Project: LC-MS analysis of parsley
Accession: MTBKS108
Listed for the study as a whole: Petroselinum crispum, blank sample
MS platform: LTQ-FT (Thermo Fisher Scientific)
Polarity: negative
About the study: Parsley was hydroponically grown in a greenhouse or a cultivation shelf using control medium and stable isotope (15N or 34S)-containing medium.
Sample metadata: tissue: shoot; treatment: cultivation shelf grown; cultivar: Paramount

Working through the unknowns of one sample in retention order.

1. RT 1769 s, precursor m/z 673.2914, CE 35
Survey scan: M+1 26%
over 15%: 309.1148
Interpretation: Formula candidates: C41H41N2O7- 0.21.

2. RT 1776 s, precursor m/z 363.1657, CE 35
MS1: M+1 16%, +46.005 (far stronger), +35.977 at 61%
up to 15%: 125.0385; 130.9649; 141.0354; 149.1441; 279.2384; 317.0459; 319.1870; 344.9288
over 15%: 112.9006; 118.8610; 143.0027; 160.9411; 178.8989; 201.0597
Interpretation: Best ion formula, uncertain: C16H27O9-. Another ion of the same compound would help confirm this. Some main peaks are unassigned, so the spectrum may be mixed.

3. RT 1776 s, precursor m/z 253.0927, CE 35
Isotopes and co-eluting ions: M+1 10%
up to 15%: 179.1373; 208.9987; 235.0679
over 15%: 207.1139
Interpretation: Best ion formula, uncertain: C9H17O8-. Some main peaks are unassigned, so the spectrum may be mixed.

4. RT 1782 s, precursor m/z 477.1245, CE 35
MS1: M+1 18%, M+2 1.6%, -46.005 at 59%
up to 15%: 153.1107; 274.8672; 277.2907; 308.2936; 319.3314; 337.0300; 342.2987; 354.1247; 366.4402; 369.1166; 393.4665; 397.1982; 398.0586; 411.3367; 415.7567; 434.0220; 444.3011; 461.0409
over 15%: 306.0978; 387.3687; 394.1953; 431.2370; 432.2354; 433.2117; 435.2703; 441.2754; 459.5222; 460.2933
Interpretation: Best ion formula, uncertain: C19H25O14-. A better scan would help confirm this. Some main peaks are unassigned, so the spectrum may be mixed.

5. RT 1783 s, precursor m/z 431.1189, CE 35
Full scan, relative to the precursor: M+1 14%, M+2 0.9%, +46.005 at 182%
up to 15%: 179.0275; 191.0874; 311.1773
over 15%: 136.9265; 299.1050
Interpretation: The ion is C18H23O12-. A better scan would help confirm this. Some main peaks are unassigned, so the spectrum may be mixed.

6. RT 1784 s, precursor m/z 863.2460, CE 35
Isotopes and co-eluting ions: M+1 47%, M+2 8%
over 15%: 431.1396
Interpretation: Best ion formula, uncertain: C36H47O24-. Another ion of the same compound would help confirm this.
Assigned peaks: 431.1396 = C15H27O14-

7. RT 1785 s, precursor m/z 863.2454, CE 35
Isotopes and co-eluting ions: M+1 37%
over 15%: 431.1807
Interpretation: Best ion formula, uncertain: C36H47O24-. Another ion of the same compound would help confirm this.
Assigned peaks: 431.1807 = C34H23-

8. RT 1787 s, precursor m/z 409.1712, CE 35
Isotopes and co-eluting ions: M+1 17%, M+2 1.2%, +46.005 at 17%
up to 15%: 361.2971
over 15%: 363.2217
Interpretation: Best ion formula, uncertain: C17H29O11-. A better scan would help confirm this. Some main peaks are unassigned, so the spectrum may be mixed.

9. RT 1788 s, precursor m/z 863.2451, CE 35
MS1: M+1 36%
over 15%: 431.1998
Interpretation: Likely formula C18H24O12 ([2M-H]-, ion C36H47O24-). Another ion of the same compound would help confirm this.
Assigned peaks: 431.1998 = C31H27O2-

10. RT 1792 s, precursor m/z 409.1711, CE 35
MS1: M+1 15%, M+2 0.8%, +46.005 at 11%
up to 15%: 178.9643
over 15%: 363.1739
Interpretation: Best ion formula, uncertain: C17H29O11-. A better scan would help confirm this. Some main peaks are unassigned, so the spectrum may be mixed.

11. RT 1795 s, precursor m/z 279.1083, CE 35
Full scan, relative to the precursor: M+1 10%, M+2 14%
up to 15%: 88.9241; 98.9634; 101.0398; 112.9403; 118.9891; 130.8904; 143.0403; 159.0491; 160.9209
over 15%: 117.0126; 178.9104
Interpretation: The ion is C11H19O8-. A better scan would help confirm this. Some main peaks are unassigned, so the spectrum may be mixed.

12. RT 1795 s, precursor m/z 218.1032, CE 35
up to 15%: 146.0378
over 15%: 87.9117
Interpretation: Best ion formula, uncertain: C9H16NO5-. A better scan would help confirm this. Some main peaks are unassigned, so the spectrum may be mixed. The spectrum may be mixed.

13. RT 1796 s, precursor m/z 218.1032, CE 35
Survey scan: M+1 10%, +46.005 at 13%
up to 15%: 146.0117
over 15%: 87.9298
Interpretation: Best ion formula, uncertain: C9H16NO5-. Some main peaks are unassigned, so the spectrum may be mixed.

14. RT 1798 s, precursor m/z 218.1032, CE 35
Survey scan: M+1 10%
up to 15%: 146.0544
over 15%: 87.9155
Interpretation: Best ion formula, uncertain: C9H16NO5-. A better scan would help confirm this. Some main peaks are unassigned, so the spectrum may be mixed.

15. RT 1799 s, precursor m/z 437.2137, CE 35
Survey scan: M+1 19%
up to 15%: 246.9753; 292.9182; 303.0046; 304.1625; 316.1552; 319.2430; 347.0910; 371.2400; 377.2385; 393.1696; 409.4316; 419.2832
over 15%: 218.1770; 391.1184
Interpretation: Likely formula C9H17NO5 ([2M-H]-, ion C18H33N2O10-). Another ion of the same compound would help confirm this.
Assigned peaks: 218.1770 = C11H24NO3-

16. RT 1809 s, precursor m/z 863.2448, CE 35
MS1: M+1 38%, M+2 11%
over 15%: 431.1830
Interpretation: Best ion formula, uncertain: C36H47O24-. Another ion of the same compound would help confirm this.

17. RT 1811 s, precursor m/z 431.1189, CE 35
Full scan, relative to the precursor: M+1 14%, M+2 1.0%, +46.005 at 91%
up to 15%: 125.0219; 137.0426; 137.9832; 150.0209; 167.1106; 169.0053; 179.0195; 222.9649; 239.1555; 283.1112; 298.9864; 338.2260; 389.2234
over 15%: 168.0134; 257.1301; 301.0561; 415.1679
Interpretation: The ion is C18H23O12-. A better scan would help confirm this. Some main peaks are unassigned, so the spectrum may be mixed.

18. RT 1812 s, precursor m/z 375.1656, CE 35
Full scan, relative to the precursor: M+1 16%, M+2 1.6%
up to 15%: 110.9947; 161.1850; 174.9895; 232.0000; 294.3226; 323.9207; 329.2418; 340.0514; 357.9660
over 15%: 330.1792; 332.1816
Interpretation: Best ion formula, uncertain: C17H27O9-. Some main peaks are unassigned, so the spectrum may be mixed.

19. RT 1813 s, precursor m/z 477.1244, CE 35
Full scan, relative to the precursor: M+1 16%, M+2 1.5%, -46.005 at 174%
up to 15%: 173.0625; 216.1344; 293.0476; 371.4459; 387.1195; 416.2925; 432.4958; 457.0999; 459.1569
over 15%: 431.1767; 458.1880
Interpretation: Best ion formula, uncertain: C19H25O14-. Another ion of the same compound would help confirm this. Some main peaks are unassigned, so the spectrum may be mixed.
